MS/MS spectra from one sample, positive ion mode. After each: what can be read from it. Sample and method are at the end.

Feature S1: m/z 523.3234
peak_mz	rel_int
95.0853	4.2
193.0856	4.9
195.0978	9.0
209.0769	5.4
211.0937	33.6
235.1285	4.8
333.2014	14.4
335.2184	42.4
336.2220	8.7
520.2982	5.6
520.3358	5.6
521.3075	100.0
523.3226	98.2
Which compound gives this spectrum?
Ion C27H48NaO8+, likely [M+Na]+ of C27H48O8; structure open. RT = 6.0 min

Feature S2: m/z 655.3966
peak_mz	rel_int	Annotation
321.1817	100.0	C20H26NaO2+
322.1851	22.6
337.2337	11.2	C18H34NaO4+
339.1920	76.0	C20H28NaO3+
340.1956	18.8
What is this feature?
Ion formula probably C40H56NaO6+. RT = 6.2 min

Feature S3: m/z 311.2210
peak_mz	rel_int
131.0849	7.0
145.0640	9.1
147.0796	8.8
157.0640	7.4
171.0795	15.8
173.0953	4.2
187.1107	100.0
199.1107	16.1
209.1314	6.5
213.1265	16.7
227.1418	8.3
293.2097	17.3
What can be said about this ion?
Composition C18H31O4+; not identified further. This scan alone may not settle the call. Much of the strong signal is not assigned to this ion. RT = 6.3 min

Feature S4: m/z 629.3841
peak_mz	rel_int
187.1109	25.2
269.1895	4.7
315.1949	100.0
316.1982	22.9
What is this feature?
Composition C40H53O6+; not identified further. RT = 6.3 min

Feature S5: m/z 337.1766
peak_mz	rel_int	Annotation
93.0689	1.7	C7H9+
95.0477	2.2	C6H7O+
95.0835	1.9
107.0826	2.0
109.1019	2.6
111.0789	2.1	C7H11O+
119.0844	2.1	C9H11+
121.0996	2.1
123.0796	1.7	C8H11O+
123.1163	2.1	C9H15+
129.0725	2.3
131.0824	2.0
135.0791	2.9	C9H11O+
138.0619	1.5
139.0748	1.7	C8H11O2+
143.0050	1.6
145.0977	2.1
147.0805	1.8	C10H11O+
149.0958	1.9	C10H13O+
151.1127	4.0
155.0612	1.6
159.1160	1.5	C12H15+
175.1091	2.0	C10H16NaO+
187.1100	5.1	C13H15O+
271.2051	1.6
335.1838	1.6
335.2195	14.7
337.1762	100.0	C20H26NaO3+ (precursor)
Best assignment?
Ion C20H26NaO3+, likely [M+Na]+ of C20H26O3; structure open. Class: Prenol lipids. This ion alone may not settle the call. RT = 6.3 min

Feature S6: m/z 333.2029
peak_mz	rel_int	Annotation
95.0840	8.7
105.0701	5.6	C8H9+
107.0850	5.6	C8H11+
109.0996	4.8	C8H13+
131.0844	6.9	C10H11+
133.1001	8.3
145.0625	5.0
149.0939	6.7
157.0647	8.2	C11H9O+
159.1156	7.8	C12H15+
171.0795	9.0	C12H11O+
171.1172	6.4
173.1311	7.1	C13H17+
175.1108	4.8	C12H15O+
187.1111	100.0	C13H15O+
188.1143	14.8
199.1120	13.0
201.1274	5.3
203.1046	4.6	C13H15O2+
211.1462	7.7	C16H19+
213.1256	9.1	C15H17O+
241.1936	7.6	C18H25+ (loss of C2H4O4)
259.2120	5.2
269.1872	9.8
287.1987	9.9	C19H27O2+ (loss of CH2O2)
315.1942	28.6	C20H27O3+ (loss of H2O)
316.1977	13.9
333.2031	47.2	C20H29O4+ (precursor)
Identity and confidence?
Ion formula probably C20H29O4+. RT = 6.3 min

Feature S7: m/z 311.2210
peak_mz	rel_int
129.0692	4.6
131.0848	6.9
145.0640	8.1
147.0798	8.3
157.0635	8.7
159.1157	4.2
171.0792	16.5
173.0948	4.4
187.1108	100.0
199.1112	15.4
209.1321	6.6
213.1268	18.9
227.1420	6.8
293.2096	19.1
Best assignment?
Composition C18H31O4+; not identified further. This scan alone may not settle the call. Much of the strong signal is not assigned to this ion. RT = 6.3 min

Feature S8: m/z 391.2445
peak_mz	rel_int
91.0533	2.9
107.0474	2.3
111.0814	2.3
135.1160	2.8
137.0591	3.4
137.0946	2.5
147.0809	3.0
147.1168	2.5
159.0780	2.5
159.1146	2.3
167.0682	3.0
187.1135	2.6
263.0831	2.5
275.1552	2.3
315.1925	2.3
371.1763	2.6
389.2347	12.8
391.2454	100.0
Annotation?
Ion formula probably C21H36NaO5+. This scan alone may not settle the call. RT = 6.4 min

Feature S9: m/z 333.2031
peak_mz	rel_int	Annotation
81.0698	2.8	C6H9+
93.0678	2.3
109.1022	2.3
119.0844	2.3	C9H11+
121.1031	2.1
123.0806	2.9	C8H11O+
123.1150	2.2
131.0837	2.6
133.0652	2.1
133.0996	3.3
135.0804	1.9	C9H11O+
145.1004	3.1
149.0955	9.1	C10H13O+
157.1009	3.4	C12H13+
159.1165	2.7	C12H15+
169.1023	2.2
171.1160	2.7	C13H15+
193.1221	2.3	C12H17O2+
201.1264	2.2
203.1069	2.5
205.1219	2.1	C13H17O2+
215.1418	2.7	C15H19O+
217.1578	4.7	C15H21O+
241.1966	2.3
269.1884	2.1
287.1998	6.5
331.1884	15.3
333.2030	100.0	C18H30NaO4+ (precursor)
Best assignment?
Ion formula probably C18H30NaO4+. This ion alone may not settle the call. RT = 6.4 min

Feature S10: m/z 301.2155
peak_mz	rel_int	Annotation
105.0681	13.8
109.1018	15.5
117.0689	17.0	C9H9+
121.1000	23.4
129.0671	13.2
131.0841	19.1	C10H11+
133.0986	26.6
143.0854	22.0	C11H11+
145.1006	100.0
147.1153	37.8	C11H15+
155.0831	13.1
157.0647	13.7	C11H9O+
157.1017	19.4
159.1167	37.0	C12H15+
169.0992	17.6
171.0781	14.2
171.1155	18.8	C13H15+
173.1322	20.8	C13H17+
185.1293	17.7
187.1104	89.6	C13H15O+
197.1306	20.8	C15H17+
199.1482	13.2
213.1246	16.7
213.1638	13.5
253.1951	13.2
255.2085	61.6	C19H27+ (loss of CH2O2)
299.1995	19.8
301.2140	29.0	C20H29O2+ (precursor)
Identity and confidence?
Ion C20H29O2+, likely [M+H]+ of C20H28O2; structure open. Class: Prenol lipids. RT = 6.4 min.
Candidates, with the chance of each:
- dehydroabietic acid, CC(C)c1ccc2c(c1)CCC1C(C)(C(=O)O)CCCC21C as [M+H]+: 0.46
- 12-Hydroxyabietic acid, CC(C)C1=CC2=CCC3C(C)(C(=O)O)CCCC3(C)C2CC1O as [M+H-H2O]+: 0.09
- Grandiflorenic acid, C=C1CC23CCC4C(C)(C(=O)O)CCCC4(C)C2=CCC1C3 as [M+H]+: 0.06
- CC(C)c1ccc2c(c1)CCC1C(C)(OC=O)CCCC21C as [M+H]+: 0.04
- CCc1c(C)ccc2c1CCC1C(C)(C(=O)O)CCCC21C as [M+H]+: 0.03
- not listed: 0.32

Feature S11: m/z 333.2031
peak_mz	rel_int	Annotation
105.0687	6.9	C8H9+
107.0855	14.1	C8H11+
109.1003	12.4	C8H13+
121.0655	7.7
121.0988	7.5
123.0792	7.5	C8H11O+
131.0855	8.0	C10H11+
133.0991	7.9
135.1167	9.2	C10H15+
145.1008	9.6
147.0827	7.3
147.1151	7.3	C11H15+
149.0948	23.9	C10H13O+
159.0780	10.7	C9H12NaO+
159.1150	9.6	C12H15+
163.1127	8.0
165.0897	8.8	C10H13O2+
171.0812	10.5
203.1057	15.1
213.1242	10.8	C13H18NaO+
215.1421	7.1	C15H19O+
217.1575	8.0	C15H21O+
227.1404	16.2	C14H20NaO+
269.1889	14.3
271.2026	8.1	C17H28NaO+ (loss of CH2O3)
287.2065	7.2
331.1870	48.6
333.2026	100.0	C18H30NaO4+ (precursor)
What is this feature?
Ion formula probably C18H30NaO4+. This ion alone may not settle the call. RT = 6.5 min

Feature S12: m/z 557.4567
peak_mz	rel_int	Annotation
81.0702	5.2	C6H9+
95.0849	6.3	C7H11+
105.0694	5.0	C8H9+
109.1001	5.9	C8H13+
119.0850	11.4	C9H11+
123.1154	5.1	C9H15+
131.0857	6.0	C10H11+
133.1004	6.5
145.1004	7.4
147.1153	6.2	C11H15+
159.1148	5.3
161.1315	8.6	C12H17+
173.1322	6.1	C13H17+
175.1466	11.3	C13H19+
187.1466	7.9	C14H19+
189.1628	5.0	C14H21+
201.1624	5.6	C15H21+
231.2087	4.6	C17H27+
279.2295	7.0	C18H31O2+
303.2303	6.6	C20H31O2+
313.2509	4.4	C22H33O+
317.2461	7.6	C21H33O2+
415.3572	6.5
521.4335	13.4	C36H57O2+ (loss of 2 H2O)
522.4379	7.2
539.4463	12.0
540.4492	5.2
557.4558	100.0	C36H61O4+ (precursor)
What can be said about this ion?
Ion formula probably C36H61O4+. RT = 6.6 min

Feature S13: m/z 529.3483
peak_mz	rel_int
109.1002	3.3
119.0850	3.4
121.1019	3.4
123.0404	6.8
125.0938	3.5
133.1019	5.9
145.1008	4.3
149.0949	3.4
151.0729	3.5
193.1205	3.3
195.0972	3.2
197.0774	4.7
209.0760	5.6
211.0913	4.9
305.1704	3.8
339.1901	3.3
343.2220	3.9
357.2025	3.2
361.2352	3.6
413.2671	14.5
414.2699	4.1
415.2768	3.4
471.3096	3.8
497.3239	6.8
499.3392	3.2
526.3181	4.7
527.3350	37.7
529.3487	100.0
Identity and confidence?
Ion formula probably C30H50NaO6+. RT = 6.6 min

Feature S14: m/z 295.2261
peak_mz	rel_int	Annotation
67.0536	16.5	C5H7+
79.0537	37.0	C6H7+
81.0699	30.6	C6H9+
83.0484	18.1	C5H7O+
91.0529	27.8	C7H7+
93.0692	63.0	C7H9+
95.0491	13.9	C6H7O+
95.0852	41.9	C7H11+
97.1010	19.4	C7H13+
99.0793	15.6	C6H11O+
105.0691	42.8	C8H9+
107.0849	59.8	C8H11+
109.1009	32.0	C8H13+
119.0846	33.8	C9H11+
121.0993	29.2
125.0945	14.2	C8H13O+
133.0995	37.2
135.1158	54.3	C10H15+
137.0961	14.0	C9H13O+
145.0986	14.8
147.1158	15.2	C11H15+
149.1306	15.4
151.1111	94.7	C10H15O+
153.1250	15.4
161.1315	40.0	C12H17+
163.1104	41.4	C11H15O+
179.1417	100.0	C12H19O+
277.2144	25.3	C18H29O2+ (loss of H2O)
What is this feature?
Ion C18H31O3+, likely [M+H]+ of C18H30O3; structure open. RT = 6.7 min

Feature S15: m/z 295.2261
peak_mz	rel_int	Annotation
67.0547	21.4	C5H7+
79.0542	46.5	C6H7+
81.0335	97.6	C5H5O+
81.0699	54.0	C6H9+
83.0491	23.1	C5H7O+
91.0541	38.2	C7H7+
93.0696	46.9	C7H9+
95.0490	65.6	C6H7O+
95.0855	32.1	C7H11+
105.0697	52.0	C8H9+
107.0851	41.7	C8H11+
109.0643	28.2	C7H9O+
109.1008	26.4	C8H13+
119.0851	35.7	C9H11+
121.1008	22.1
123.0792	13.8	C8H11O+
123.1160	14.1	C9H15+
125.0958	15.1	C8H13O+
131.0841	13.9	C10H11+
133.1005	50.0
135.1156	13.5	C10H15+
147.1158	24.5	C11H15+
151.1108	100.0	C10H15O+
161.1311	22.0	C12H17+
165.1269	64.5	C11H17O+
179.1434	14.6
249.2211	14.3
277.2146	31.2	C18H29O2+ (loss of H2O)
Identity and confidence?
Probably FA 18:3;O, C18H30O3, as [M+H]+. RT = 6.8 min

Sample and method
Sample origin: Mus musculus
Mass spectrometer: maXis
Preparation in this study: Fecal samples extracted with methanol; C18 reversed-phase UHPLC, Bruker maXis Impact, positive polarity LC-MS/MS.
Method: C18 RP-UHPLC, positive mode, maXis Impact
Extract: methanol
Material: feces
Dataset: SEED Mouse Fecal
